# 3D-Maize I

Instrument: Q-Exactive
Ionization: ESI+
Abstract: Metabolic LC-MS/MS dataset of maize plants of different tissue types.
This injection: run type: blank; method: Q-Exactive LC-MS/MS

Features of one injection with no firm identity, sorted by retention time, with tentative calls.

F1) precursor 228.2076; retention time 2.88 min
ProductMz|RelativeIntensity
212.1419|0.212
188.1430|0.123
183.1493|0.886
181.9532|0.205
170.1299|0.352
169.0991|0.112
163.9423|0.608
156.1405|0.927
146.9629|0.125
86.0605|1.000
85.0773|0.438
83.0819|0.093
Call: Ion formula probably C12H26N3O+. A better scan would help confirm this.
Annotated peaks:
  85.0773 C4H9N2+ (loss of C8H17NO)
  86.0605 C4H8NO+ (loss of C8H18N2)
  170.1299 C8H16N3O+ (loss of C4H10)
  183.1493 C10H19N2O+ (loss of C2H7N)

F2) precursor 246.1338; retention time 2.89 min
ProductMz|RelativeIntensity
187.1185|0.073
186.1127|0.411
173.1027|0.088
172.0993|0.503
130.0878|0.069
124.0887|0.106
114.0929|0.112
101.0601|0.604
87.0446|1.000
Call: Ion formula probably C11H20NO5+. A better scan would help confirm this.
Annotated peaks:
  87.0446 C4H7O2+ (loss of C7H13NO3)
  101.0601 C5H9O2+ (loss of C6H11NO3)
  186.1127 C9H16NO3+ (loss of C2H4O2)

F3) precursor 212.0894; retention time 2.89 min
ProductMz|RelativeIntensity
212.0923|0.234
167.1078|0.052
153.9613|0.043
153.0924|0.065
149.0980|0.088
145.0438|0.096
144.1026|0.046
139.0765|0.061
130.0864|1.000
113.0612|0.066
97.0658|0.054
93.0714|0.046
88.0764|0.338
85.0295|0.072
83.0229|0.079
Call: Likely formula C8H15NO4 ([M+Na]+, ion C8H15NNaO4+). A better scan would help confirm this.
Chance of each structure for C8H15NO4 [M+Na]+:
  CC(=O)OCCN(CCO)C(C)=O (in silico) 0.16
  2-(2-acetyloxyethylamino)ethyl acetate, CC(=O)OCCNCCOC(C)=O 0.03
  none of these 0.81
Annotated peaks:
  85.0295 C4H5O2+ (loss of C4H10NNaO2)
  88.0764 C4H10NO+ (loss of C4H5NaO3)
  97.0658 C6H9O+ (loss of C2H6NNaO3)
  130.0864 C6H12NO2+ (loss of C2H3NaO2)
  139.0765 C8H11O2+ (loss of H4NNaO2)
  144.1026 C7H14NO2+ (loss of CHNaO2)
  212.0923 C8H15NNaO4+ (precursor)
